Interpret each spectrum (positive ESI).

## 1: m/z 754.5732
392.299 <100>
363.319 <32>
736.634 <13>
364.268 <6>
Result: Composition C43H81NO7P+; not identified further. A better scan would help confirm this. Retention 1353 s.

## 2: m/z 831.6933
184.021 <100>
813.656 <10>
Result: Tentative composition C47H96N2O7P+. A better scan would help confirm this. Retention 1357 s.

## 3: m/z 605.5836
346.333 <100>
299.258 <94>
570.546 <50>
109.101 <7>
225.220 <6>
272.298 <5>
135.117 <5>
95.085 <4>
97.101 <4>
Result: Reads as inorganic or metal-containing ion. A better scan would help confirm this. Confidence 0.78. Retention 1360 s.

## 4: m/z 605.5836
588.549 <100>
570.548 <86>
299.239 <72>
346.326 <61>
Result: Reads as inorganic or metal-containing ion. A better scan would help confirm this. Confidence 0.78. Retention 1360 s.

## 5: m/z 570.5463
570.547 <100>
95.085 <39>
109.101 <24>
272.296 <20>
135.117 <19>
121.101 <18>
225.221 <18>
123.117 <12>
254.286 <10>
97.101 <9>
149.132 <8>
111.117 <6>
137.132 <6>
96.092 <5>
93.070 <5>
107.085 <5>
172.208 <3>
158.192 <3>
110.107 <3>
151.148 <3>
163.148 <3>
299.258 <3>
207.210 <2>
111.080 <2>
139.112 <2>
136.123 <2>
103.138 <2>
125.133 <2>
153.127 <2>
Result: Fragments with one fitting formula: 163.148 C12H19+, 151.148 C11H19+, 149.132 C11H17+, 139.112 C9H15O+, 137.132 C10H17+, 135.117 C10H15+, 123.117 C9H15+, 121.101 C9H13+, 111.117 C8H15+, 111.080 C7H11O+, 109.101 C8H13+, 107.085 C8H11+, 97.101 C7H13+, 95.085 C7H11+, 93.070 C7H9+. Retention 1361 s.

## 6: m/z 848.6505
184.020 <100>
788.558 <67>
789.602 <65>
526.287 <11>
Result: Tentative composition C50H91NO7P+. A better scan would help confirm this. Some main peaks are unassigned, so the spectrum may be mixed. Retention 1368 s.

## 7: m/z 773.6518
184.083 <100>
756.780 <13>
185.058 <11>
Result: Tentative composition C44H90N2O6P+. Retention 1371 s.

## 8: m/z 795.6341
612.568 <100> (C39H75NNaO2+)
736.561 <43> (C41H80NNaO6P+ loss of C3H9N)
146.982 <13> (C2H5NaO4P+)
262.253 <6> (C18H32N+)
184.073 <5>
Result: C44H89N2NaO6P+; most likely C44H89N2O6P as [M+Na]+. No structure assigned. Confidence 0.76. Retention 1374 s.

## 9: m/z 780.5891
392.256 <100> (C19H39NO5P+)
389.291 <40>
420.272 <31>
762.578 <16> (C45H81NO6P+ loss of H2O)
721.467 <9>
361.309 <7> (C24H41O2+)
639.583 <5> (C40H80O3P+)
Result: Tentative composition C45H83NO7P+. Confidence 0.64. Retention 1377 s.

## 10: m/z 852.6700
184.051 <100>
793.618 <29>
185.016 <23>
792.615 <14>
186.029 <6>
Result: Tentative composition C50H93NO7P+. What was isolated is the M+2 isotope of that ion. Confidence 0.55. Retention 1379 s.

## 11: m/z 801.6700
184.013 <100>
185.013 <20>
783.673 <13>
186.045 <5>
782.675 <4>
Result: Tentative composition C46H92N2O6P+. What was isolated is the M+2 isotope of that ion. Confidence 0.51. Retention 1381 s.

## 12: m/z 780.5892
420.323 <100> (C22H47NO4P+)
361.278 <22> (C26H35N+•)
762.579 <11> (C45H81NO6P+ loss of H2O)
Result: Tentative composition C45H83NO7P+. Confidence 0.82. Retention 1386 s.

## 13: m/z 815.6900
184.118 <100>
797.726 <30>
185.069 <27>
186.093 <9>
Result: Tentative composition C47H94N2O6P+. What was isolated is the M+2 isotope of that ion. Retention 1392 s.

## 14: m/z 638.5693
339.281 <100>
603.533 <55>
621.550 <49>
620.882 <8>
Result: Tentative composition C39H76NO5+. Retention 1402 s.

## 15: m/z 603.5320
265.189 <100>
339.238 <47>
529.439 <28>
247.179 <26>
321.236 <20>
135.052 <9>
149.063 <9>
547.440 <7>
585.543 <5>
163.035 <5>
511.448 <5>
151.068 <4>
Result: Composition C39H71O4+; not identified further. A better scan would help confirm this. Some main peaks are unassigned, so the spectrum may be mixed. Retention 1402 s.

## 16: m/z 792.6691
612.643 <100> (C43H82N+)
264.281 <53>
630.662 <27>
614.672 <15>
667.789 <4>
600.654 <4>
Result: Likely the lipid HexCer 42:2;O2 (C48H91NO8, [M+H-H2O]+). A better scan would help confirm this. Confidence 0.76. Retention 1411 s.

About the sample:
Source: Homo sapiens
Instrument: LTQ Velos ETD
Material: blood plasma
Method: LC-MS/MS lipidomics, positive mode
Clinical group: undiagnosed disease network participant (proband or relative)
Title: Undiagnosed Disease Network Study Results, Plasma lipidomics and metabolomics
